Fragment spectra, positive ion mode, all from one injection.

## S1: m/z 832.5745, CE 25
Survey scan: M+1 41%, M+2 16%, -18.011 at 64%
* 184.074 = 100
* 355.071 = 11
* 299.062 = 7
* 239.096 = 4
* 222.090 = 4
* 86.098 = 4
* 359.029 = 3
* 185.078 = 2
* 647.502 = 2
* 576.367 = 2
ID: Tentative composition C44H83NO11P+. Observed at 448 s.

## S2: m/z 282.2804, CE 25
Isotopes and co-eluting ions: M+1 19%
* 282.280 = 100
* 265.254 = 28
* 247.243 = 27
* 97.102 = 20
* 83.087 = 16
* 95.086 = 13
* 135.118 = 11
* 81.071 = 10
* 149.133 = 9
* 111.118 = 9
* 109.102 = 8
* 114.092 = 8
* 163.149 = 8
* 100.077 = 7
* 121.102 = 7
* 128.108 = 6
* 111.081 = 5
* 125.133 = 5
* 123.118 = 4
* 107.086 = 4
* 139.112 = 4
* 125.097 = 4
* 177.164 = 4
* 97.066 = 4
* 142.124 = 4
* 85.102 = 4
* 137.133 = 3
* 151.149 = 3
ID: Composition C18H36NO+; not identified further. Observed at 444 s.

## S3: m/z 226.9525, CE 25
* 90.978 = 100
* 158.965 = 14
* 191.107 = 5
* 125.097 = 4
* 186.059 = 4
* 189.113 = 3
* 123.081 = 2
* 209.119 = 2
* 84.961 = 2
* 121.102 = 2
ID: Reads as salt cluster ion (C3HO4F3Na3+). Observed at 446 s.

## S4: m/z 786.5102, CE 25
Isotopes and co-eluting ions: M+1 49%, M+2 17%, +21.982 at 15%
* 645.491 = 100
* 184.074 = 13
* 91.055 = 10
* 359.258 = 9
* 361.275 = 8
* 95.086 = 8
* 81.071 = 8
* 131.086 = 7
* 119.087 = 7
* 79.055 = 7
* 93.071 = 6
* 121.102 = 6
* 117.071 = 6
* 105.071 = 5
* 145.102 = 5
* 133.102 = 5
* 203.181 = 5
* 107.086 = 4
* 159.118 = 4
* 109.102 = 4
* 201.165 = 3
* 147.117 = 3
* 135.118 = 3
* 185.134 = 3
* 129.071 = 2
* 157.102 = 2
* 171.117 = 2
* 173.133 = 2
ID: Composition C45H73NO8P+; not identified further. Observed at 447 s.

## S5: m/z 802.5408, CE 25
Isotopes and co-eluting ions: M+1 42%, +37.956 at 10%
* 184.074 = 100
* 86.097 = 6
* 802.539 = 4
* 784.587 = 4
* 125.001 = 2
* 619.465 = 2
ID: Composition C44H78NNaO8P+; not identified further. A better scan would help confirm this. Observed at 443 s.

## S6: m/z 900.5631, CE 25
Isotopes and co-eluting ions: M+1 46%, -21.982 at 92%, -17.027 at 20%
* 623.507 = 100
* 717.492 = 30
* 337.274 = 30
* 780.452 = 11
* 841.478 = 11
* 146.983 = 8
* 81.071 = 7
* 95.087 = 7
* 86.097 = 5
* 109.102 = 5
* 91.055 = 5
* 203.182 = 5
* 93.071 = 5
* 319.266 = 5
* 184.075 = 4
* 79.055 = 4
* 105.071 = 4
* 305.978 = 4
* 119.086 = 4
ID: Tentatively the lipid PI 38:6 (C47H79O13P, [M+NH4]+). Observed at 448 s.

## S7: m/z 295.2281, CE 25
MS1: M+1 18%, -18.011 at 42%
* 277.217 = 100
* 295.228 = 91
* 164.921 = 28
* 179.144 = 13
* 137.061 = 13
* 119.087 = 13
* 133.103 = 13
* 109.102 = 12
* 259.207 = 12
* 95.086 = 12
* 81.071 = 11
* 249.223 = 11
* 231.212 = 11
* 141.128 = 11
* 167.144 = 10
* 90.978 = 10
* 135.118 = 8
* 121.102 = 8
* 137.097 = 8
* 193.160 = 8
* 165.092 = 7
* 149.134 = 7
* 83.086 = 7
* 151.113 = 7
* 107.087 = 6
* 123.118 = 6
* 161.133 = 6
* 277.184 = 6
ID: Composition C18H31O3+; not identified further. Observed at 444 s.

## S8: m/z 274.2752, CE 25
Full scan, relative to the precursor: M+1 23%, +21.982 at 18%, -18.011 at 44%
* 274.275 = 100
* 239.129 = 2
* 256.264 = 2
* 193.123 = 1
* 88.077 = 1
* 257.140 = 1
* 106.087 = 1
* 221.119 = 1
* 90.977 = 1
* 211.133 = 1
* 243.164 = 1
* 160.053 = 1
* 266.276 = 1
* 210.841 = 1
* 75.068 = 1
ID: Tentative composition C16H36NO2+. Observed at 444 s.

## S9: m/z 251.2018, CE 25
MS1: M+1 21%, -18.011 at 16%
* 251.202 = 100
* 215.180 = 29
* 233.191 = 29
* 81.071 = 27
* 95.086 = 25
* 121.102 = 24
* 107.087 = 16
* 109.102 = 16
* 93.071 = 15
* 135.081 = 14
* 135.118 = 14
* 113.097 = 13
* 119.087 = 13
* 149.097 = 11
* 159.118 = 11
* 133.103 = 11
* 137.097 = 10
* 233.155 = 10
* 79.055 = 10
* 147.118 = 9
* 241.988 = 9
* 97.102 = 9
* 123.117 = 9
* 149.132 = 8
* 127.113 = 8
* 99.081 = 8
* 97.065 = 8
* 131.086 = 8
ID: Assigned ions: 233.191 C16H25O+, 81.071 C6H9+. Composition C16H27O2+; not identified further. Observed at 450 s.

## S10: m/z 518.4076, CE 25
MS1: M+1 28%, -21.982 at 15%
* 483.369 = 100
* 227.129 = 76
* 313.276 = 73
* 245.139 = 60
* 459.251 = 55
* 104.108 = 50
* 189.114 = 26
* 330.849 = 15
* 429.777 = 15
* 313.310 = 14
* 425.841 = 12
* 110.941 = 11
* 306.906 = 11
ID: Tentative composition C28H56NO7+. The call may need more than this one scan. Observed at 442 s.

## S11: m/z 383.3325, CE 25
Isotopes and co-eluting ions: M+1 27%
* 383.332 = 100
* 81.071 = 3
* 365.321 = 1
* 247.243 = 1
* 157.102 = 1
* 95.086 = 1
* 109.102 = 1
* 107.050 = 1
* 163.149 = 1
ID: [M+H]+ of C27H42O; best candidate, uncertain: 3,5-cholestadien-7-one, CC(C)CCCC(C)C1CCC2C3C(=O)C=C4C=CCCC4(C)C3CCC12C. Observed at 449 s.
Ranked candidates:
3,5-cholestadien-7-one, CC(C)CCCC(C)C1CCC2C3C(=O)C=C4C=CCCC4(C)C3CCC12C as [M+H]+ (51%)
CC(C)CCCC(C)C1CCC2C3=CC=C4CC(=O)CCC4(C)C3CCC21C as [M+H]+ (13%)
7-Oxocholesterol, CC(C)CCCC(C)C1CCC2C3C(=O)C=C4CC(O)CCC4(C)C3CCC12C as [M+H-H2O]+ (4%)
CC(C)CCCC(C)C1CCC2C3C(C=O)=C4C=CCCC4(C)C3CCC12C as [M+H]+ (4%)
something else (28%)

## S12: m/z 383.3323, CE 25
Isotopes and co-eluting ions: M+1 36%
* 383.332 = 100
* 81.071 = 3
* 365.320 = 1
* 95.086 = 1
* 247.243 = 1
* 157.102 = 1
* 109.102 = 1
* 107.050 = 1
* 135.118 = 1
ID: Main product ions: 157.102 C12H13+, 109.102 C8H13+, 95.086 C7H11+, 81.071 C6H9+. [M+H]+ of C27H42O; best candidate, uncertain: 3,5-cholestadien-7-one, CC(C)CCCC(C)C1CCC2C3C(=O)C=C4C=CCCC4(C)C3CCC12C. Observed at 442 s.
Ranked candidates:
3,5-cholestadien-7-one, CC(C)CCCC(C)C1CCC2C3C(=O)C=C4C=CCCC4(C)C3CCC12C as [M+H]+ (51%)
CC(C)CCCC(C)C1CCC2C3=CC=C4CC(=O)CCC4(C)C3CCC21C as [M+H]+ (13%)
7-Oxocholesterol, CC(C)CCCC(C)C1CCC2C3C(=O)C=C4CC(O)CCC4(C)C3CCC12C as [M+H-H2O]+ (4%)
CC(C)CCCC(C)C1CCC2C3C(C=O)=C4C=CCCC4(C)C3CCC12C as [M+H]+ (4%)
something else (28%)

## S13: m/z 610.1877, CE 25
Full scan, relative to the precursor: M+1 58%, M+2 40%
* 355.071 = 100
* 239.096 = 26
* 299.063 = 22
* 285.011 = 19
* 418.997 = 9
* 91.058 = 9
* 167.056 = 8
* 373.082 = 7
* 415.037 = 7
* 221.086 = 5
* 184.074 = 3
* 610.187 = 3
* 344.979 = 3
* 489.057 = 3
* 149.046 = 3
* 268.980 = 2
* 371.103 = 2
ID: Likely siloxane background ion. Observed at 450 s.

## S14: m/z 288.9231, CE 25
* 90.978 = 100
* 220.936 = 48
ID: Likely inorganic or metal-containing ion. Observed at 451 s.

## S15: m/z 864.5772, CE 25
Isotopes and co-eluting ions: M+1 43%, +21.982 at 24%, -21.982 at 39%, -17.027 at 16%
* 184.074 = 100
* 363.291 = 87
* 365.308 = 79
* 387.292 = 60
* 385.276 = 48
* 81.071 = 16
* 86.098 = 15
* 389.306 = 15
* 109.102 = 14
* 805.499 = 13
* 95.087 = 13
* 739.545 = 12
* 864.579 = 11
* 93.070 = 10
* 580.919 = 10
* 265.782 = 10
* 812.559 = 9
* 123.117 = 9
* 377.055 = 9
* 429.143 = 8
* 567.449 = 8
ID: Likely formula C48H82NO10P ([M+H]+, ion C48H83NO10P+). A better scan would help confirm this. Observed at 446 s.

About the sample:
Instrument: Thermo Q Exactive Plus Orbitrap
Study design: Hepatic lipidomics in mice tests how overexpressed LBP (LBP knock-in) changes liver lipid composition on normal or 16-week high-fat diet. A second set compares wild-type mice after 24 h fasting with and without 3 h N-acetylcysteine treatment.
Method: positive mode, reversed phase C18
Run type: pooled QC
Sample: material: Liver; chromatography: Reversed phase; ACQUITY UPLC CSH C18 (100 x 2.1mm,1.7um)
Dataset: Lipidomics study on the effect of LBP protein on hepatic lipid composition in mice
